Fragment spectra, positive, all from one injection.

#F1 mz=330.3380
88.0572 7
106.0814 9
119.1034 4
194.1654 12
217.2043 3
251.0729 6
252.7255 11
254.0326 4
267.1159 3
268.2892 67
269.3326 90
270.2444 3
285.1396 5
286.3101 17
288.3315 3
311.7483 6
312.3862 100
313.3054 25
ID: Ion formula probably C20H44NO2+. Some main peaks are unassigned, so the spectrum may be mixed. It comes off at 16.0 min.

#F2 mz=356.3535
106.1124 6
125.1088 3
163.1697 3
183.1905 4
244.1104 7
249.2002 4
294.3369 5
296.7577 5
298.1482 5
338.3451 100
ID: Ion formula probably C22H46NO2+. It comes off at 16.5 min.

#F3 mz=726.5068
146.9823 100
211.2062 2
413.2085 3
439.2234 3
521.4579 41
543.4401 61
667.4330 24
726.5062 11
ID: Ion C38H74NNaO8P+, likely [M+Na]+ of C38H74NO8P; structure open. Likely class: Glycerophospholipids. It comes off at 16.4 min.
Peak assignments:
- 146.9823: C2H5NaO4P+
- 521.4579: C33H61O4+
- 543.4401: C33H60NaO4+ (C5H14NO4P lost)
- 667.4330: C35H65NaO8P+ (C3H9N lost)
- 726.5062: C38H74NNaO8P+ precursor

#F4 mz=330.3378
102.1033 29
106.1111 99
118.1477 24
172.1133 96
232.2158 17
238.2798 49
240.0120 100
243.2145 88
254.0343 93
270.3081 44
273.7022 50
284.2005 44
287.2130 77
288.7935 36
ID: The ion is C20H44NO2+. Some main peaks are unassigned, so the spectrum may be mixed. It comes off at 16.5 min.

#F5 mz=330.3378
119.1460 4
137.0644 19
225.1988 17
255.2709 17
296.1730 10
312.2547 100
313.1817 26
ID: Ion formula probably C20H44NO2+. Some main peaks are unassigned, so the spectrum may be mixed. It comes off at 16.2 min.

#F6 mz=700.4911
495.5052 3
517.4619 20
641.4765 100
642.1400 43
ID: The ion is C36H72NNaO8P+. Likely class: Glycerophospholipids. It comes off at 16.1 min.

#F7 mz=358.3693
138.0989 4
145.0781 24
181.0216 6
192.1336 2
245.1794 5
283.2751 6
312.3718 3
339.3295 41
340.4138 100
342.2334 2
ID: Ion formula probably C22H48NO2+. Some main peaks are unassigned, so the spectrum may be mixed. It comes off at 15.9 min.

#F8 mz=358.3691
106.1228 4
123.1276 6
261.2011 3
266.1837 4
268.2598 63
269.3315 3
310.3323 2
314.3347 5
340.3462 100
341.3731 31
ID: Ion formula probably C22H48NO2+. Some main peaks are unassigned, so the spectrum may be mixed. It comes off at 16.4 min.

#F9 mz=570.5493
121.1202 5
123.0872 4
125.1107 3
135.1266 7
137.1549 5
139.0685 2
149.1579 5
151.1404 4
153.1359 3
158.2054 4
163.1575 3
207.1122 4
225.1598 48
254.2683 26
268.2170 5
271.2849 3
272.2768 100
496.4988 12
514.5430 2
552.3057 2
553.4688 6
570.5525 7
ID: Ion formula probably C35H72NO4+. This scan alone may not settle the call. Some main peaks are unassigned, so the spectrum may be mixed. It comes off at 16.4 min.

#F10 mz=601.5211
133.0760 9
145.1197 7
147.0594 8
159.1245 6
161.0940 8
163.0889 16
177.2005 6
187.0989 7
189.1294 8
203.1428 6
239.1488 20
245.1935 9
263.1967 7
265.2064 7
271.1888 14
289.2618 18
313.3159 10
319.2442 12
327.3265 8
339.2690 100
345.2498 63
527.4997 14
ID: Ion formula probably C39H69O4+. This scan alone may not settle the call. Some main peaks are unassigned, so the spectrum may be mixed. It comes off at 16.0 min.

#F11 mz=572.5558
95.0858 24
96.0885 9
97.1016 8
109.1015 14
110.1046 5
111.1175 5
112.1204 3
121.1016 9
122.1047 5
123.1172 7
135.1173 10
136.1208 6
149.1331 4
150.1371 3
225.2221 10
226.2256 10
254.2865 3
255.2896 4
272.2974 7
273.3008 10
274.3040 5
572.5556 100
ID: Fragments with one fitting formula: 149.1331 C11H17+, 135.1173 C10H15+, 123.1172 C9H15+, 121.1016 C9H13+, 111.1175 C8H15+, 109.1015 C8H13+, 97.1016 C7H13+, 95.0858 C7H11+. Formula: undetermined. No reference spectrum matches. It comes off at 16.2 min.

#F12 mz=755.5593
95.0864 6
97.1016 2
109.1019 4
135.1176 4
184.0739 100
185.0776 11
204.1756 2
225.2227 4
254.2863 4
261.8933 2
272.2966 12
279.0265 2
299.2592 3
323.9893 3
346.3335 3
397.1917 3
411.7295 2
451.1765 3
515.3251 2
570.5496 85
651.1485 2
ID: Fragments with one fitting formula: 95.0864 C7H11+. Candidate ion formulas, none certain: C45H75N2O7+ 0.30. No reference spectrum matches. It comes off at 16.4 min.

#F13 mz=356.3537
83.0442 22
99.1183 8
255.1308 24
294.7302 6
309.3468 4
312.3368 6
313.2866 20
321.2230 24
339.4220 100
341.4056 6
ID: Ion formula probably C22H46NO2+. Some main peaks are unassigned, so the spectrum may be mixed. It comes off at 16.0 min.

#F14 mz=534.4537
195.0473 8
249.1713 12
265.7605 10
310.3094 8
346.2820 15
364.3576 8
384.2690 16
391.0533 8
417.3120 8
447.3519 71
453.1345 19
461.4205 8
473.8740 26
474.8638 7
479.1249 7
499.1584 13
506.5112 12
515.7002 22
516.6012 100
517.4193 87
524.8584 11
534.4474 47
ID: Ion formula probably C33H60NO4+. This scan alone may not settle the call. Some main peaks are unassigned, so the spectrum may be mixed. It comes off at 15.9 min.

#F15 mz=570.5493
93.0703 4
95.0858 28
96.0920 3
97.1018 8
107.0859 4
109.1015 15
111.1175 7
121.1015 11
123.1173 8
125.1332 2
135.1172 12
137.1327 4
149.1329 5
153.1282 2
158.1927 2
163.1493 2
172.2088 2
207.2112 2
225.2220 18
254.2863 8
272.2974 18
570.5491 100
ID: Ion formula probably C35H72NO4+. This scan alone may not settle the call. It comes off at 16.4 min.
Peak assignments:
- 93.0703: C7H9+
- 95.0858: C7H11+
- 97.1018: C7H13+
- 107.0859: C8H11+
- 109.1015: C8H13+
- 111.1175: C8H15+
- 121.1015: C9H13+
- 123.1173: C9H15+
- 125.1332: C9H17+
- 135.1172: C10H15+
- 137.1327: C10H17+
- 149.1329: C11H17+
- 153.1282: C10H17O+
- 163.1493: C12H19+
- 207.2112: C15H27+
- 225.2220: C15H29O+
- 570.5491: C35H72NO4+ precursor

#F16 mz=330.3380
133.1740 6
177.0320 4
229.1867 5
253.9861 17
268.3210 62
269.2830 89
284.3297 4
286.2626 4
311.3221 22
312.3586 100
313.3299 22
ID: Ion formula probably C20H44NO2+. Some main peaks are unassigned, so the spectrum may be mixed. It comes off at 15.9 min.

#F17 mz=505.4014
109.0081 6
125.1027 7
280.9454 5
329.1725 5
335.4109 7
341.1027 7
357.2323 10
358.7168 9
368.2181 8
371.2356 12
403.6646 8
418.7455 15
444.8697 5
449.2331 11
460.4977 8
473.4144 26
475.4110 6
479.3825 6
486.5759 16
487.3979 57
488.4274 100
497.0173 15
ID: Ion formula probably C30H53N2O4+. This scan alone may not settle the call. Some main peaks are unassigned, so the spectrum may be mixed. It comes off at 16.1 min.

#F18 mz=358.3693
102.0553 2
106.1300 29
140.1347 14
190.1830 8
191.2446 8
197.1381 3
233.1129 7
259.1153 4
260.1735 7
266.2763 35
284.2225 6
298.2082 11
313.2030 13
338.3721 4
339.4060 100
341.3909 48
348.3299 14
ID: Ion formula probably C22H48NO2+. It comes off at 16.1 min.

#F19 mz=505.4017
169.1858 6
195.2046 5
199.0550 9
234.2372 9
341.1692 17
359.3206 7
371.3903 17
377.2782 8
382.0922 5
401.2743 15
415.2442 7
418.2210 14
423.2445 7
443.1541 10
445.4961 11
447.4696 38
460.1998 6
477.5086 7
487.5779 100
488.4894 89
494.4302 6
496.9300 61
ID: Ion formula probably C30H53N2O4+. This scan alone may not settle the call. Some main peaks are unassigned, so the spectrum may be mixed. It comes off at 16.0 min.

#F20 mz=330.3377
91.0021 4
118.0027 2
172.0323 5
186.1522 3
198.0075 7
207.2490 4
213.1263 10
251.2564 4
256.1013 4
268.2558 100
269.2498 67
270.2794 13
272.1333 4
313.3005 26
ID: The ion is C20H44NO2+. Some main peaks are unassigned, so the spectrum may be mixed. It comes off at 16.3 min.

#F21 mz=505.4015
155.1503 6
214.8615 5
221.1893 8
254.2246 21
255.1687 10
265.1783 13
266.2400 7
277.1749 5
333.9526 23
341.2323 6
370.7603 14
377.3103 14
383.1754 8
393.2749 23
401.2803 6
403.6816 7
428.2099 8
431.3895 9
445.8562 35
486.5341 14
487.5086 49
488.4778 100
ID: Ion formula probably C30H53N2O4+. This scan alone may not settle the call. Some main peaks are unassigned, so the spectrum may be mixed. It comes off at 16.5 min.

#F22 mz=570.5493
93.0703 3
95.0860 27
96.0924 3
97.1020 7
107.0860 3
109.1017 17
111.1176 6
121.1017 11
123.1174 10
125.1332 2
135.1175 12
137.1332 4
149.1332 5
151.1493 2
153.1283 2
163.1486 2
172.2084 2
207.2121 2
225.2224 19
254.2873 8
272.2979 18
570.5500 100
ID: Fragments with one fitting formula: 163.1486 C12H19+, 153.1283 C10H17O+, 149.1332 C11H17+, 137.1332 C10H17+, 135.1175 C10H15+, 125.1332 C9H17+, 123.1174 C9H15+, 121.1017 C9H13+, 111.1176 C8H15+, 109.1017 C8H13+, 107.0860 C8H11+, 97.1020 C7H13+, 95.0860 C7H11+, 93.0703 C7H9+. Formula: undetermined. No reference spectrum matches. It comes off at 15.9 min.

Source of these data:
Source: Homo sapiens
Mass spectrometer: LTQ Orbitrap Velos
Study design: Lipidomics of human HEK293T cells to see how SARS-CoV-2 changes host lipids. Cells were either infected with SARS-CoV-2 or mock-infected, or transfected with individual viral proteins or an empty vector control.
Strain: HEK293T
Treatment: viral protein NSP12 plasmid
Material: cells
Time: 48 h
Data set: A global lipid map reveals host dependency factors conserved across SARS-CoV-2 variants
